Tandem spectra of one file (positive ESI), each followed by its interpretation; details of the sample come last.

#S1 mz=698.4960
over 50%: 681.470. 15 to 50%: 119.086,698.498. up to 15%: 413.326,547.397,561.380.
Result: Tentative composition C42H68NO7+. Confidence 0.58. It comes off at 369 s.
Assigned peaks: 119.086 = C9H11+; 681.470 = C42H65O7+ (loss of NH3); 698.498 = C42H68NO7+ precursor
Chance of each structure for C42H64O7 [M+NH4]+: 0.14 CCCCCCCCCCCCCCCCCC(=O)OCC(O)C1OC(c2ccc(C)c(C)c2)OC2COC(c3ccc(C)c(C)c3)OC21; 0.86 something else

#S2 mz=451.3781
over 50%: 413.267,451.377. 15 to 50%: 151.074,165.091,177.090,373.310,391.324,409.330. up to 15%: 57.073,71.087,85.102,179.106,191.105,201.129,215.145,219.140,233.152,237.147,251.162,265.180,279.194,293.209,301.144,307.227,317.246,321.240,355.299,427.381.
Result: Precursor loses C3H6 to 409.330. By mass alone: 85.102 C6H13+, 71.087 C5H11+. No formula scored well. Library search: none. It comes off at 334 s.

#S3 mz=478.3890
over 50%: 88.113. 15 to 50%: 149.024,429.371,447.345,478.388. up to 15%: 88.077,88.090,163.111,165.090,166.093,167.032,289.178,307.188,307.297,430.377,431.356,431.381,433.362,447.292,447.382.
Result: Tentative composition C29H52NO4+. Confidence 0.76. It comes off at 331 s.
Assigned peaks: 149.024 = C8H5O3+; 165.090 = C10H13O2+; 307.297 = C21H39O+; 447.345 = C28H47O4+ (loss of CH5N); 478.388 = C29H52NO4+ precursor

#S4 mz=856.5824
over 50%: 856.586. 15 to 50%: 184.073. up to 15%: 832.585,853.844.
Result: Likely formula C50H82NO8P ([M+H]+, ion C50H83NO8P+). Confidence 0.81. It comes off at 371 s.
Assigned peaks: 184.073 = C5H15NO4P+; 856.586 = C50H83NO8P+ precursor

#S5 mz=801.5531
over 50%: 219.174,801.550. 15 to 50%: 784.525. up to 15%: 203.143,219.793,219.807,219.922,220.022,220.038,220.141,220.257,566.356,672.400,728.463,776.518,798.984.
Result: [M+NH4]+ of C48H69N3O6; best candidate, uncertain: Irganox 3114, CC(C)(C)c1cc(Cn2c(=O)n(Cc3cc(C(C)(C)C)c(O)c(C(C)(C)C)c3)c(=O)n(Cc3cc(C(C)(C)C)c(O)c(C(C)(C)C)c3)c2=O)cc(C(C)(C)C)c1O. Likely class: Benzene and substituted derivatives. Confidence 0.66. It comes off at 339 s.
Assigned peaks: 203.143 = C14H19O+; 219.174 = C15H23O+; 728.463 = C44H62N3O6+ (loss of C4H11N); 784.525 = C48H70N3O6+ (loss of NH3); 801.550 = C48H73N4O6+ precursor
Chance of each structure for C48H69N3O6 [M+NH4]+: 0.66 Irganox 3114, CC(C)(C)c1cc(Cn2c(=O)n(Cc3cc(C(C)(C)C)c(O)c(C(C)(C)C)c3)c(=O)n(Cc3cc(C(C)(C)C)c(O)c(C(C)(C)C)c3)c2=O)cc(C(C)(C)C)c1O; 0.34 something else

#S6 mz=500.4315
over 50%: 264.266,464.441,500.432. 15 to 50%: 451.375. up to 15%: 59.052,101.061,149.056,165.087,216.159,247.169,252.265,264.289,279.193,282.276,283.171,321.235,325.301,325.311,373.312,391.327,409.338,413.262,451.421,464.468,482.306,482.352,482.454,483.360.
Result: Tentative composition C29H58NO5+. It comes off at 334 s.

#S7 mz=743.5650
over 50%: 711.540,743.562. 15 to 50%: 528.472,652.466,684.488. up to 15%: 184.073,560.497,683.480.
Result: Tentative composition C39H81N2NaO7P+. This ion alone may not settle the call. Confidence 0.70. It comes off at 336 s.
Assigned peaks: 711.540 = C38H77N2NaO6P+ (loss of CH4O); 743.562 = C39H81N2NaO7P+ precursor

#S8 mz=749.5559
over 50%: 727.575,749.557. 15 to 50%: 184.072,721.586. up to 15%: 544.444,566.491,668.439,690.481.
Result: Tentative composition C41H79N2NaO6P+. A better scan would help confirm this. Much of the strong signal is not assigned to this ion. It comes off at 335 s.

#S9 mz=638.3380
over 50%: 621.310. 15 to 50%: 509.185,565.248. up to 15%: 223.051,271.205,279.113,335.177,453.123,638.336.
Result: Tentative composition C33H54NO7P2+. Confidence 0.59. It comes off at 362 s.
Assigned peaks: 453.123 = C21H27O7P2+; 509.185 = C25H35O7P2+; 565.248 = C29H43O7P2+ (loss of C4H11N); 621.310 = C33H51O7P2+ (loss of NH3); 638.336 = C33H54NO7P2+ precursor
Chance of each structure for C33H50O7P2 [M+NH4]+: 0.39 CC(C)(C)c1ccc(OP2OCC3(CO2)COP(=O)(Oc2ccc(C(C)(C)C)cc2C(C)(C)C)OC3)c(C(C)(C)C)c1; 0.61 something else

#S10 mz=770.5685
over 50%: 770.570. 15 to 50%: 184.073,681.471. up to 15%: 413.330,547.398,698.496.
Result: Tentative composition C43H81NO8P+. Confidence 0.81. It comes off at 369 s.
Assigned peaks: 184.073 = C5H15NO4P+; 770.570 = C43H81NO8P+ precursor

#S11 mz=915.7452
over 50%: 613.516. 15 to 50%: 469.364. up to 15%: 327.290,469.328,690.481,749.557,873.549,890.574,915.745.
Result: Tentative composition C58H100NaO6+. A better scan would help confirm this. Confidence 0.79. It comes off at 335 s.
Assigned peaks: 327.290 = C20H39O3+; 469.364 = C29H50NaO3+; 915.745 = C58H100NaO6+ precursor
Chance of each structure for C29H50O3 [2M+Na]+: 0.30 Tocopherylquinone, CC1=C(C)C(=O)C(CCC(C)(O)CCCC(C)CCCC(C)CCCC(C)C)=C(C)C1=O; 0.70 something else

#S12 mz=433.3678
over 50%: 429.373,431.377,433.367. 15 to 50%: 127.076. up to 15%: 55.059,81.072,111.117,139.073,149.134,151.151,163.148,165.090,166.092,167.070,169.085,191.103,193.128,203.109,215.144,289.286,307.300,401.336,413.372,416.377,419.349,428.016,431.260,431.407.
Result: By mass alone: 149.134 C11H17+, 111.117 C8H15+. No formula scored well. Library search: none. It comes off at 331 s.

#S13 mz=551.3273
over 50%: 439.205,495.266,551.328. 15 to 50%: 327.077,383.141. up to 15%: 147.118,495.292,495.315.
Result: [M+H]+ of C34H47O4P; best candidate, uncertain: bis(2,4-ditert-butylphenyl) phenyl phosphate, CC(C)(C)c1ccc(OP(=O)(Oc2ccccc2)Oc2ccc(C(C)(C)C)cc2C(C)(C)C)c(C(C)(C)C)c1. Confidence 0.55. It comes off at 340 s.
Assigned peaks: 327.077 = C18H16O4P+; 383.141 = C22H24O4P+; 439.205 = C26H32O4P+; 495.266 = C30H40O4P+ (loss of C4H8); 551.328 = C34H48O4P+ precursor
Chance of each structure for C34H47O4P [M+H]+: 0.55 bis(2,4-ditert-butylphenyl) phenyl phosphate, CC(C)(C)c1ccc(OP(=O)(Oc2ccccc2)Oc2ccc(C(C)(C)C)cc2C(C)(C)C)c(C(C)(C)C)c1; 0.45 something else

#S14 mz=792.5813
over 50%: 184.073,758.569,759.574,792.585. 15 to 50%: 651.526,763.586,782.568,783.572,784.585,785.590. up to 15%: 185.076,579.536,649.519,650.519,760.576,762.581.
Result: Tentative composition C46H81NO7P+. What was isolated is the M+2 isotope of that ion. It comes off at 383 s.

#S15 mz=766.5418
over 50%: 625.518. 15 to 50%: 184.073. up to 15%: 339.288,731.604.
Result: The ion is C43H77NO8P+. It comes off at 392 s.

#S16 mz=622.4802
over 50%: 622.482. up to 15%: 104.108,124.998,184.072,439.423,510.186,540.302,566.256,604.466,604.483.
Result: Tentatively the lipid PC O-25:0 (C33H68NO7P, [M+H]+). A better scan would help confirm this. Confidence 0.67. It comes off at 338 s.
Assigned peaks: 104.108 = C5H14NO+; 184.072 = C5H15NO4P+; 604.466 = C33H67NO6P+ (loss of H2O); 622.482 = C33H69NO7P+ precursor

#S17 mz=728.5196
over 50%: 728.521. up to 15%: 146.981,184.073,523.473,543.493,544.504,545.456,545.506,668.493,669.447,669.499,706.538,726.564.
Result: Tentative composition C38H76NNaO8P+. This spectrum alone may not be enough to confirm it. Confidence 0.60. It comes off at 364 s.
Assigned peaks: 146.981 = C2H5NaO4P+; 543.493 = C33H68O3P+; 545.506 = C33H70O3P+; 669.447 = C35H67NaO8P+ (loss of C3H9N); 728.521 = C38H76NNaO8P+ precursor

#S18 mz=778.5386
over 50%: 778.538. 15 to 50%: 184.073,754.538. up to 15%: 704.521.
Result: Likely formula C44H76NO8P ([M+H]+, ion C44H77NO8P+). Confidence 0.81. It comes off at 332 s.
Assigned peaks: 184.073 = C5H15NO4P+; 778.538 = C44H77NO8P+ precursor

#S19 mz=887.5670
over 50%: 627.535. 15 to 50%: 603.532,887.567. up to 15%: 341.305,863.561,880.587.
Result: Likely formula C47H83O13P ([M+H]+, ion C47H84O13P+). Confidence 0.87. It comes off at 355 s.
Assigned peaks: 341.305 = C21H41O3+; 603.532 = C39H71O4+; 627.535 = C41H71O4+; 887.567 = C47H84O13P+ precursor

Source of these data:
Sample origin: Mus musculus
Study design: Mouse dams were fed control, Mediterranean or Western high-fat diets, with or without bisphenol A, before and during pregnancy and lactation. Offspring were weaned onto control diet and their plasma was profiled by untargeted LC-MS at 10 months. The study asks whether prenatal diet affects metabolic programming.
Sample metadata: treatment: maternal control diet plus BPA; material: plasma; time: 10 months
Project: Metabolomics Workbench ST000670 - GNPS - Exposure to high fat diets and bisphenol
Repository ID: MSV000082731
